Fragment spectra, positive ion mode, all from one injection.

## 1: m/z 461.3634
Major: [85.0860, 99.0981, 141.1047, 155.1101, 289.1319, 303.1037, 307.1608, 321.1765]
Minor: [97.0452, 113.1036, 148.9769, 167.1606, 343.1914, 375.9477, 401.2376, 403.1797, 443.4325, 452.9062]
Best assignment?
Best ion formula, uncertain: C29H49O4+. Another ion of the same compound would help confirm this. Some main peaks are unassigned, so the spectrum may be mixed. RT 1854 s.

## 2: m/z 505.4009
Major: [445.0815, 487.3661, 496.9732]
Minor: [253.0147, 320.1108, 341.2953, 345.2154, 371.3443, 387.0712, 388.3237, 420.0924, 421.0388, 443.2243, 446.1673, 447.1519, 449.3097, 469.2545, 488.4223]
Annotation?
Best ion formula, uncertain: C30H53N2O4+. A better scan would help confirm this. Some main peaks are unassigned, so the spectrum may be mixed. RT 1859 s.

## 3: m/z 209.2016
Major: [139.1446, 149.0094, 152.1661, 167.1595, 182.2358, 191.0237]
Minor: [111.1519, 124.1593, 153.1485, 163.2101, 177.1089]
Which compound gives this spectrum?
Composition C13H25N2+; not identified further. A better scan would help confirm this. Some main peaks are unassigned, so the spectrum may be mixed. RT 1861 s.

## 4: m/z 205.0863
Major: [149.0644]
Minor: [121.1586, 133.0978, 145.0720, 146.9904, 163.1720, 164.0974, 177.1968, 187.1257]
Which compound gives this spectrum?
Best ion formula, uncertain: C12H13O3+. A better scan would help confirm this. Some main peaks are unassigned, so the spectrum may be mixed. RT 1861 s.

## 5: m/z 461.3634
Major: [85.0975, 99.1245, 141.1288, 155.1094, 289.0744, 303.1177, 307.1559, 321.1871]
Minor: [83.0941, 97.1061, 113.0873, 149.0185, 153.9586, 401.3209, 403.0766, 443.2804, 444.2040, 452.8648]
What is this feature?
Best ion formula, uncertain: C29H49O4+. Another ion of the same compound would help confirm this. Some main peaks are unassigned, so the spectrum may be mixed. RT 1865 s.

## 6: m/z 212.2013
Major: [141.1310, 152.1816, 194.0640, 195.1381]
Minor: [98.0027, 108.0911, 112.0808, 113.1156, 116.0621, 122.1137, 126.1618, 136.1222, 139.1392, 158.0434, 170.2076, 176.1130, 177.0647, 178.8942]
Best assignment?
Best ion formula, uncertain: C13H26NO+. A better scan would help confirm this. Some main peaks are unassigned, so the spectrum may be mixed. RT 1866 s.

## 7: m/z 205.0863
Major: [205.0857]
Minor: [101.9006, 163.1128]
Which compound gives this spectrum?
Best ion formula, uncertain: C12H13O3+. A better scan would help confirm this. RT 1872 s.

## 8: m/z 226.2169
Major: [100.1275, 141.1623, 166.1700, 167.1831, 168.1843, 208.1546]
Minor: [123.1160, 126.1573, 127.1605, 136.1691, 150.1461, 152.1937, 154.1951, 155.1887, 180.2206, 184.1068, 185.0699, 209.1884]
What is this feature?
Best ion formula, uncertain: C14H28NO+. RT 1875 s.

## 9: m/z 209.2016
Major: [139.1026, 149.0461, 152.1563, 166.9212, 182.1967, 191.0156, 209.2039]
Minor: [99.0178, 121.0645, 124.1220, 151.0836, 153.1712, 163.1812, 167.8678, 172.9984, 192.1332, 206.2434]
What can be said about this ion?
Best ion formula, uncertain: C13H25N2+. A better scan would help confirm this. Some main peaks are unassigned, so the spectrum may be mixed. RT 1885 s.

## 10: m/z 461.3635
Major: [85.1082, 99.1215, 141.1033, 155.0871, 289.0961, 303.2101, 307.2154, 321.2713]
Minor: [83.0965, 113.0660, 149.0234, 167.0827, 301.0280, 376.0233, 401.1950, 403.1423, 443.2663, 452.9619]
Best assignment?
Best ion formula, uncertain: C29H49O4+. Another ion of the same compound would help confirm this. Some main peaks are unassigned, so the spectrum may be mixed. RT 1888 s.

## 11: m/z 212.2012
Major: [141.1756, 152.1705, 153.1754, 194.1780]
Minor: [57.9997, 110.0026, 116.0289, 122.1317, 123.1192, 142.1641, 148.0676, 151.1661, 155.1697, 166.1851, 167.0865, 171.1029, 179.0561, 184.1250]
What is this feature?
Best ion formula, uncertain: C13H26NO+. A better scan would help confirm this. Some main peaks are unassigned, so the spectrum may be mixed. RT 1889 s.

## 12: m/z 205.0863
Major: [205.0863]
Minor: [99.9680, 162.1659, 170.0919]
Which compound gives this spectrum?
Composition C12H13O3+; not identified further. A better scan would help confirm this. RT 1894 s.

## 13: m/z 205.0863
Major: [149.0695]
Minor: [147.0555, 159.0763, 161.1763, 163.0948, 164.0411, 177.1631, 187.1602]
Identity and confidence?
Best ion formula, uncertain: C12H13O3+. A better scan would help confirm this. Some main peaks are unassigned, so the spectrum may be mixed. RT 1895 s.

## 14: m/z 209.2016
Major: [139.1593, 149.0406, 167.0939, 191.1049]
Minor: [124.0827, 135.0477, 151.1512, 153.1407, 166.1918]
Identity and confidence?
Best ion formula, uncertain: C13H25N2+. A better scan would help confirm this. Some main peaks are unassigned, so the spectrum may be mixed. RT 1896 s.

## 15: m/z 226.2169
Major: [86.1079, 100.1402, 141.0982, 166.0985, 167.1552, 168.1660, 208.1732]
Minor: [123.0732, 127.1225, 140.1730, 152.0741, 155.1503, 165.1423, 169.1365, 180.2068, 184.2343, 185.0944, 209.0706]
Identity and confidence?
Small ions: 167.1552 C10H19N2+. RT 1898 s.

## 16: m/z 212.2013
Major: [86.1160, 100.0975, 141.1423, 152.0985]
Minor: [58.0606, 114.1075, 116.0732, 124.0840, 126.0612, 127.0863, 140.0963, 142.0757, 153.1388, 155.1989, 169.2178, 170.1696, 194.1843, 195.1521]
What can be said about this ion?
Best ion formula, uncertain: C13H26NO+. A better scan would help confirm this. Some main peaks are unassigned, so the spectrum may be mixed. RT 1899 s.

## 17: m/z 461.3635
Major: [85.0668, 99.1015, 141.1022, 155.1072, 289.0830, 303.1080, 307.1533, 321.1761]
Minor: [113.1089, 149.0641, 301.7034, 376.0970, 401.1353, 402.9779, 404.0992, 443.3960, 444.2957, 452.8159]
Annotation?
Best ion formula, uncertain: C29H49O4+. Another ion of the same compound would help confirm this. Some main peaks are unassigned, so the spectrum may be mixed. RT 1900 s.

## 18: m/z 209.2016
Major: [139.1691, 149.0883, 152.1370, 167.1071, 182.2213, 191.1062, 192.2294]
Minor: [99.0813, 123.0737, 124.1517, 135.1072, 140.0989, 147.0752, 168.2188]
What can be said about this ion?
Best ion formula, uncertain: C13H25N2+. A better scan would help confirm this. Some main peaks are unassigned, so the spectrum may be mixed. RT 1908 s.

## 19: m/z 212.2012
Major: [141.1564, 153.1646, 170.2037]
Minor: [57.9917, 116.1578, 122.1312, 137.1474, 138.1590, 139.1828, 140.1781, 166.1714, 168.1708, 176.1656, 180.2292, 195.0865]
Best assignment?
Best ion formula, uncertain: C13H26NO+. A better scan would help confirm this. Some main peaks are unassigned, so the spectrum may be mixed. RT 1912 s.

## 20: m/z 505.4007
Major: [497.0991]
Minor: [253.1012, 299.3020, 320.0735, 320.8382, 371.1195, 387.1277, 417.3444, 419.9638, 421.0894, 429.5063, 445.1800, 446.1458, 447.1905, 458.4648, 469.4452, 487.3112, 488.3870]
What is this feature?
Best ion formula, uncertain: C30H53N2O4+. A better scan would help confirm this. Some main peaks are unassigned, so the spectrum may be mixed. RT 1914 s.

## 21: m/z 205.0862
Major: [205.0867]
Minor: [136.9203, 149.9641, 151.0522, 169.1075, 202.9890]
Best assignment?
Best ion formula, uncertain: C12H13O3+. A better scan would help confirm this. RT 1917 s.

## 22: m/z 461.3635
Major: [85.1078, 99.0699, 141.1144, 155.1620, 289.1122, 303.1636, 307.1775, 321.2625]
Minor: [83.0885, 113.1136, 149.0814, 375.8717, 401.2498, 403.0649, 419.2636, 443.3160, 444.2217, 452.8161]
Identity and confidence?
Best ion formula, uncertain: C29H49O4+. Another ion of the same compound would help confirm this. Some main peaks are unassigned, so the spectrum may be mixed. RT 1923 s.

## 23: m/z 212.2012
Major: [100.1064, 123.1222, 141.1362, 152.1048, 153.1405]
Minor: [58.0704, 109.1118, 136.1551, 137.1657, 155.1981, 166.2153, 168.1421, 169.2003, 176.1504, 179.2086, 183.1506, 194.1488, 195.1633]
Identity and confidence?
Best ion formula, uncertain: C13H26NO+. A better scan would help confirm this. Some main peaks are unassigned, so the spectrum may be mixed. RT 1923 s.

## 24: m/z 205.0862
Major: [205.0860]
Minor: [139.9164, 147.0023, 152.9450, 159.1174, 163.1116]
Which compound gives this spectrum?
Best ion formula, uncertain: C12H13O3+. A better scan would help confirm this. RT 1940 s.

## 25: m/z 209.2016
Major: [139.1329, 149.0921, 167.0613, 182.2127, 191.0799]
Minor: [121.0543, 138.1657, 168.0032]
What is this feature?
Best ion formula, uncertain: C13H25N2+. A better scan would help confirm this. Some main peaks are unassigned, so the spectrum may be mixed. RT 1942 s.

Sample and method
Acquired on: LTQ Velos ETD
Sample: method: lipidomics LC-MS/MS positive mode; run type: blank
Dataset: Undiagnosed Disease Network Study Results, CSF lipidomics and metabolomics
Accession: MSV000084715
